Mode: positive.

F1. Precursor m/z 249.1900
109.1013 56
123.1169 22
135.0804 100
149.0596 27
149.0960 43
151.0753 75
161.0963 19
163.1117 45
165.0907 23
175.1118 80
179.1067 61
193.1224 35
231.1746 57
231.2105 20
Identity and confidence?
No annotation. RT 950 s.

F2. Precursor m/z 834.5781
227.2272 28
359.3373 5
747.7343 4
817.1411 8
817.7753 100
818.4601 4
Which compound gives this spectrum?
Ion formula probably C40H84NO16+. This scan alone may not settle the call. Much of the strong signal is not assigned to this ion. RT 888 s.

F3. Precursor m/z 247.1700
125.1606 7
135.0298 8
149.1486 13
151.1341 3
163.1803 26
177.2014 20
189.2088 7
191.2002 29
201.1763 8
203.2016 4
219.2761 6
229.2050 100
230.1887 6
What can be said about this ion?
Ion formula C16H23O2+; adduct and structure open. This scan alone may not settle the call. Much of the strong signal is not assigned to this ion. RT 927 s.

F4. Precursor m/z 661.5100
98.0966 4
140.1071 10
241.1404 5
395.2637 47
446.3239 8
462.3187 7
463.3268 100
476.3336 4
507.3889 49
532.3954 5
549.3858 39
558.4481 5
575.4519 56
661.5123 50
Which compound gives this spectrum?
Likely inorganic or metal-containing ion. This scan alone may not settle the call. RT 890 s.

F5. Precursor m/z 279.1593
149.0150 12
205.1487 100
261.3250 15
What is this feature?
Ion formula C16H23O4+; adduct and structure open. This scan alone may not settle the call. Much of the strong signal is not assigned to this ion. RT 934 s.

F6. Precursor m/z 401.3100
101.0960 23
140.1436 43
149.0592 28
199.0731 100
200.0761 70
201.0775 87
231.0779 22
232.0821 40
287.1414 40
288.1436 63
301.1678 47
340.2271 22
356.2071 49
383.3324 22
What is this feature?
Low-mass fragments fit 140.1436 C9H18N+. RT 923 s.

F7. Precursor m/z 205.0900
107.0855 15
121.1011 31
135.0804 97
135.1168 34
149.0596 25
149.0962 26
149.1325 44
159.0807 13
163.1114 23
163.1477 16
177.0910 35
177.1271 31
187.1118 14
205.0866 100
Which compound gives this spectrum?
No annotation. RT 939 s.

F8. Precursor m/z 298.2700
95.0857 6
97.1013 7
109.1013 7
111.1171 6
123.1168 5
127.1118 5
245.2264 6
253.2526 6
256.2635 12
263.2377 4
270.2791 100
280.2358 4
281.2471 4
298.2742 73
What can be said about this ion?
Low-mass fragments fit 97.1013 C7H13+, 95.0857 C7H11+. RT 945 s.

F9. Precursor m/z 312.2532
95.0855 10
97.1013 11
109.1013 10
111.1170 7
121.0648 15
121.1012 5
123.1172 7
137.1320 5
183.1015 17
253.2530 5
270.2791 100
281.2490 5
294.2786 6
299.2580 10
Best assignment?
Ion formula probably C18H34NO3+. This scan alone may not settle the call. RT 960 s.

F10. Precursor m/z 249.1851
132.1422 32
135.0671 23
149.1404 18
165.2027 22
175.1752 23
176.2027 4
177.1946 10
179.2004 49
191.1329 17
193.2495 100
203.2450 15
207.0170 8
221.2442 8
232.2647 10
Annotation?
Ion formula C16H25O2+; adduct and structure open. This scan alone may not settle the call. Much of the strong signal is not assigned to this ion. RT 886 s.

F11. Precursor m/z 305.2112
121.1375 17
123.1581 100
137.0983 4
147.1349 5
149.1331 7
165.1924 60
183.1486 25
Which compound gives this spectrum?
Ion formula C19H29O3+; adduct and structure open. This scan alone may not settle the call. Much of the strong signal is not assigned to this ion. RT 938 s.

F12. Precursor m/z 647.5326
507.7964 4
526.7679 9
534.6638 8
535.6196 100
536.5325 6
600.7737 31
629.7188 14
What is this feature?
Likely inorganic or metal-containing ion. RT 966 s.

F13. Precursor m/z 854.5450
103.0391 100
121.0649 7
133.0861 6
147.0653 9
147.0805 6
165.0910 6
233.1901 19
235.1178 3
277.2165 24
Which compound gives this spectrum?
Tentatively CCCCCCCCc1ccc(OCCOCCOCCOCCOCCOCCOCCOCCOCCOCCOCCOCCOCCOCC(=O)O)cc1 or a related isomer (C42H76O16, [M+NH4]+). RT 879 s.
Annotated peaks: m/z 277.2165 C18H29O2+ | m/z 233.1901 C16H25O+ | m/z 165.0910 C10H13O2+ | m/z 147.0805 C10H11O+ | m/z 147.0653 C6H11O4+ | m/z 133.0861 C6H13O3+ | m/z 121.0649 C8H9O+ | m/z 103.0391 C4H7O3+
Chance of each structure for C42H76O16 [M+NH4]+: CCCCCCCCc1ccc(OCCOCCOCCOCCOCCOCCOCCOCCOCCOCCOCCOCCOCCOCC(=O)O)cc1 (0.30) | CC(C)(C)CC(C)(C)c1ccc(OCCOCCOCCOCCOCCOCCOCCOCCOCCOCCOCCOCCOCCOCC(=O)O)cc1 (in silico) (0.12) | none of these (0.58)

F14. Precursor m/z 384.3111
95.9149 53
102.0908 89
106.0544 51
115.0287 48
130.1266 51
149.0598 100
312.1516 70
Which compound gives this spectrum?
Ion formula probably C22H42NO4+. RT 964 s.

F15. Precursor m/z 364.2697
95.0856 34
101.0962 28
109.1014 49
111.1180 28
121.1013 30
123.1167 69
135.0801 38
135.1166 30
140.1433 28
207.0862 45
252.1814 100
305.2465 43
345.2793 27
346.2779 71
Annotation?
Low-mass fragments fit 140.1433 C9H18N+, 135.1166 C10H15+, 123.1167 C9H15+, 121.1013 C9H13+, 109.1014 C8H13+, 95.0856 C7H11+. RT 963 s.

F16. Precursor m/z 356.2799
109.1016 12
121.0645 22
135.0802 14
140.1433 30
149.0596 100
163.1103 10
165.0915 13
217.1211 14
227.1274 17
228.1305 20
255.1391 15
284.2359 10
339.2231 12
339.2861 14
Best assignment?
Ion formula probably C20H38NO4+. RT 944 s.
Annotated peaks: m/z 284.2359 C20H30N+ loss of H8O4 | m/z 227.1274 C12H19O4+ | m/z 165.0915 C10H13O2+ | m/z 149.0596 C9H9O2+ | m/z 140.1433 C9H18N+ | m/z 135.0802 C9H11O+ | m/z 121.0645 C8H9O+ | m/z 109.1016 C8H13+

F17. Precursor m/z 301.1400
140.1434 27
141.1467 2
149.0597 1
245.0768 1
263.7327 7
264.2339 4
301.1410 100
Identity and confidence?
Ion formula probably C16H22NaO4+. This scan alone may not settle the call. RT 884 s.

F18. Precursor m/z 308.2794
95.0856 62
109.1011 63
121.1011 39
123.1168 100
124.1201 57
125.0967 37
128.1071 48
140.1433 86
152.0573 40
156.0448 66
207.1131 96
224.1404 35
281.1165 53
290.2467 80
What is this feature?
Low-mass fragments fit 95.0856 C7H11+. RT 955 s.

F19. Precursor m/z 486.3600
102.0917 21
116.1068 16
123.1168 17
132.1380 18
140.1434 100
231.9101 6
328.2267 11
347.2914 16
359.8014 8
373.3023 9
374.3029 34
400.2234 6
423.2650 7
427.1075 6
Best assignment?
Low-mass fragments fit 140.1434 C9H18N+, 132.1380 C7H18NO+, 123.1168 C9H15+, 102.0917 C5H12NO+. RT 914 s.

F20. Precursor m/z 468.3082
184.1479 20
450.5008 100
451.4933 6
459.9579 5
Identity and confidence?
Ion formula C22H47NO7P+; adduct and structure open. This scan alone may not settle the call. Much of the strong signal is not assigned to this ion. RT 893 s.

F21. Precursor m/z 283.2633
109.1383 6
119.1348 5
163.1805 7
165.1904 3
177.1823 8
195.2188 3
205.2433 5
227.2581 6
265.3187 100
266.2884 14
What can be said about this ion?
Ion formula C18H35O2+; adduct and structure open. This scan alone may not settle the call. Much of the strong signal is not assigned to this ion. RT 941 s.

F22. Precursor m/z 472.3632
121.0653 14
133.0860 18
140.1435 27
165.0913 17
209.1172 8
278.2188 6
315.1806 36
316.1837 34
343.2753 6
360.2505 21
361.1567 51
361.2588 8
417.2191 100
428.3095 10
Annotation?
Low-mass fragments fit 140.1435 C9H18N+, 121.0653 C8H9O+. RT 932 s.

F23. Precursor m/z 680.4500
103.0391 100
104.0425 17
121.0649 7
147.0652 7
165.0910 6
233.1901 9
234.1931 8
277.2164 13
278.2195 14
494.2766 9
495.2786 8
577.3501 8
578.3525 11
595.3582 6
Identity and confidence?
Ion formula probably C34H64NO12+. What was isolated is the M+2 isotope of that ion. RT 949 s.

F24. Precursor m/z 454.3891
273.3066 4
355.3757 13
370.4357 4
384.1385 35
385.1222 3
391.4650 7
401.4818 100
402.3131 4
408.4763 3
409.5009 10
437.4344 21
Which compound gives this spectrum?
Ion formula C27H52NO4+; adduct and structure open. This scan alone may not settle the call. Much of the strong signal is not assigned to this ion. RT 919 s.

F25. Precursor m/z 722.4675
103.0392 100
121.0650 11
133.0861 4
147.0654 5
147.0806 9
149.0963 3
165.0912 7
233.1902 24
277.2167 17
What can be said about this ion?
[M+NH4]+ of C36H64O13; best candidate, uncertain: CC(C)(C)CC(C)(C)c1ccc(OCCOCCOCCOCCOCCOCCOCCOCCOCCOCCOCC(=O)O)cc1. RT 923 s.
Annotated peaks: m/z 277.2167 C18H29O2+ | m/z 233.1902 C16H25O+ | m/z 165.0912 C10H13O2+ | m/z 147.0806 C10H11O+ | m/z 147.0654 C6H11O4+ | m/z 121.0650 C8H9O+ | m/z 103.0392 C4H7O3+
Chance of each structure for C36H64O13 [M+NH4]+: CC(C)(C)CC(C)(C)c1ccc(OCCOCCOCCOCCOCCOCCOCCOCCOCCOCCOCC(=O)O)cc1 (0.54) | CCCCCCCCc1ccc(OCCOCCOCCOCCOCCOCCOCCOCCOCCOCCOCC(=O)O)cc1 (0.14) | none of these (0.32)

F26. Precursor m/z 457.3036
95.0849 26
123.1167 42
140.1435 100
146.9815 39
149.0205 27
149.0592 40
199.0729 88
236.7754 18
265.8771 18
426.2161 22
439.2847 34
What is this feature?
Low-mass fragments fit 140.1435 C9H18N+, 123.1167 C9H15+, 95.0849 C7H11+. RT 897 s.

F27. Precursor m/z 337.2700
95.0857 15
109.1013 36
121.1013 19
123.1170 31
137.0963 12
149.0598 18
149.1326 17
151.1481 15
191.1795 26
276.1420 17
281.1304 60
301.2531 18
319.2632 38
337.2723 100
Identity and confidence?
Ion formula probably C21H37O3+. RT 956 s.
Annotated peaks: m/z 337.2723 precursor | m/z 319.2632 C21H35O2+ loss of H2O | m/z 301.2531 C21H33O+ loss of 2 H2O | m/z 191.1795 C14H23+ | m/z 151.1481 C11H19+ | m/z 149.1326 C11H17+ | m/z 149.0598 C9H9O2+ | m/z 137.0963 C9H13O+ | m/z 123.1170 C9H15+ | m/z 121.1013 C9H13+ | m/z 109.1013 C8H13+ | m/z 95.0857 C7H11+

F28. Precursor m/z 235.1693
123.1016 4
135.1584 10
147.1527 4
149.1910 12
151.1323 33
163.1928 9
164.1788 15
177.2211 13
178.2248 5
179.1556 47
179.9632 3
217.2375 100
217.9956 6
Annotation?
Ion formula C15H23O2+; adduct and structure open. This scan alone may not settle the call. Much of the strong signal is not assigned to this ion. RT 935 s.

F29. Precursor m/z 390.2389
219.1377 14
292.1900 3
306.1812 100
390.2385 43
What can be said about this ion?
Ion C21H32N3O4+, likely [M+H]+ of C21H31N3O4; structure open. RT 922 s.
Annotated peaks: m/z 390.2385 precursor | m/z 306.1812 C16H24N3O3+ loss of C5H8O | m/z 219.1377 C14H19O2+

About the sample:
Organism: Homo sapiens
Acquired on: LTQ Orbitrap Velos
Method: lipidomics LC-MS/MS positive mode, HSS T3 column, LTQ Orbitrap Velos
Time: 12 h
Treatment: icMERS-CoV infection
Material: primary human airway epithelial cells
Project: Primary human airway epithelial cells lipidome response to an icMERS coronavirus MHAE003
